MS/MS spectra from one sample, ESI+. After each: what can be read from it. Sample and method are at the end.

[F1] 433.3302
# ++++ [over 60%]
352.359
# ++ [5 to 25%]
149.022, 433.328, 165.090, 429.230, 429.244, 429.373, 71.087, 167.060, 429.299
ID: The ion is C27H45O4+. This scan alone may not settle the call. Some main peaks are unassigned, so the spectrum may be mixed. tR 316 s.

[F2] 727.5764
# ++++ [over 60%]
727.573 [C41H80N2O6P+ precursor], 711.540 [C40H76N2O6P+ (loss of CH4)]
# +++ [25 to 60%]
184.073 [C5H15NO4P+], 652.465
# ++ [5 to 25%]
528.476 [C35H62NO2+], 616.172
# + [up to 5%]
668.438, 709.560, 557.172, 676.231
ID: Ion C41H80N2O6P+, likely [M+H]+ of C41H79N2O6P; structure open. tR 335 s.

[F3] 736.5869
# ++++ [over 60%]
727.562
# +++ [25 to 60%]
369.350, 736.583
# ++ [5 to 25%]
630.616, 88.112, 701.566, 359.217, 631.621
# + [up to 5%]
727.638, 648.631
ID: Tentative composition C47H78NO5+. This scan alone may not settle the call. tR 513 s.

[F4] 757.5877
# ++++ [over 60%]
184.073 [C5H15NO4P+]
# ++ [5 to 25%]
185.076
ID: Tentatively the lipid SM 37:3;O3 (C42H81N2O7P, [M+H]+). This scan alone may not settle the call. tR 368 s.

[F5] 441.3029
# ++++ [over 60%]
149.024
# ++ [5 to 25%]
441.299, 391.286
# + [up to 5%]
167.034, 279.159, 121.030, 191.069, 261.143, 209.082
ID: Formula candidates: C25H45O4S+ 0.31; C28H41O4+ 0.12. tR 295 s.

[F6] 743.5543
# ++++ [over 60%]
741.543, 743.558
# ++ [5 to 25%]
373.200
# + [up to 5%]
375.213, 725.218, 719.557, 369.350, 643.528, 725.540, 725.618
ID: Tentative composition C47H76NaO5+. Another ion of the same compound would help confirm this. tR 490 s.

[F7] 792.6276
# ++++ [over 60%]
764.598 [C43H83NNaO8+ (loss of C2H4)], 792.627 [C45H87NNaO8+ precursor]
# +++ [25 to 60%]
685.434
# ++ [5 to 25%]
641.512, 184.072, 579.538 [C37H71O4+], 734.564
# + [up to 5%]
185.075, 186.078, 663.456
ID: Likely the lipid HexCer 39:1;O2 (C45H87NO8, [M+Na]+). Another ion of the same compound would help confirm this. tR 464 s.

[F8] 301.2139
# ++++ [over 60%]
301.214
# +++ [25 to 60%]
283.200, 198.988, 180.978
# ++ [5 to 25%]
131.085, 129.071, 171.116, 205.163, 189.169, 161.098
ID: No annotation. tR 514 s.

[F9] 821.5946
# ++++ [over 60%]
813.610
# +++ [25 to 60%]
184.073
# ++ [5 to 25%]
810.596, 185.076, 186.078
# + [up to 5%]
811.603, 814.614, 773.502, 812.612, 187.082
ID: Tentative composition C45H87KN2O6P+. Another ion of the same compound would help confirm this. Some main peaks are unassigned, so the spectrum may be mixed. tR 414 s.

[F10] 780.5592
# ++++ [over 60%]
750.557, 389.305 [C25H41O3+], 639.572 [C43H75O3+]
# +++ [25 to 60%]
392.293
# ++ [5 to 25%]
721.498, 184.072 [C5H15NO4P+], 512.313 [C27H47NO6P+]
# + [up to 5%]
597.480, 307.298, 762.575
ID: Tentative composition C44H79NO8P+. This scan alone may not settle the call. tR 462 s.

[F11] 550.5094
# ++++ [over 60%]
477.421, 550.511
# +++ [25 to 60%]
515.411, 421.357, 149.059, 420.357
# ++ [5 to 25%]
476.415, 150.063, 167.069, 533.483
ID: Tentative composition C35H66NO3+. What was isolated is the M+2 isotope of that ion. tR 497 s.

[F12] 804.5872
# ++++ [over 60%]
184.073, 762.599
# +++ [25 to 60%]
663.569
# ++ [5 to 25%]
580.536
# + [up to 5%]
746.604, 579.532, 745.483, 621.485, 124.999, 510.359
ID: Tentative composition C45H84NNaO7P+. Another ion of the same compound would help confirm this. tR 442 s.

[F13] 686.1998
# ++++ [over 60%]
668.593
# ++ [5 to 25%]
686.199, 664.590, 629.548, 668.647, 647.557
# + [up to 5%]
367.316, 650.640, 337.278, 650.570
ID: Likely siloxane background ion. This scan alone may not settle the call. tR 493 s.

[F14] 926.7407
# ++++ [over 60%]
926.742 [C55H101NNaO8+ precursor], 629.476
# +++ [25 to 60%]
844.678, 599.499
# ++ [5 to 25%]
909.719 [C55H98NaO8+ (loss of NH3)], 293.211, 891.703
# + [up to 5%]
184.073 [C10H11NNaO+], 827.665, 627.461 [C37H64NaO6+]
ID: Tentative composition C55H101NNaO8+. Another ion of the same compound would help confirm this. tR 511 s.

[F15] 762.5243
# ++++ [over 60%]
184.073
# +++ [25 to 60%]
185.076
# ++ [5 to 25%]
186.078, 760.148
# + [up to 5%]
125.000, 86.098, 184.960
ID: Tentatively the lipid SM 38:8;O3 (C43H73N2O7P, [M+H]+). What was isolated is the M+1 isotope of that ion. tR 405 s.

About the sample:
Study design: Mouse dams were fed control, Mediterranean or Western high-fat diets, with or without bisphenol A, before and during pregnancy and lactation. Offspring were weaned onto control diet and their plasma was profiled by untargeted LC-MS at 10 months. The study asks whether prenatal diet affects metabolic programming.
Run type: pooled QC
Study: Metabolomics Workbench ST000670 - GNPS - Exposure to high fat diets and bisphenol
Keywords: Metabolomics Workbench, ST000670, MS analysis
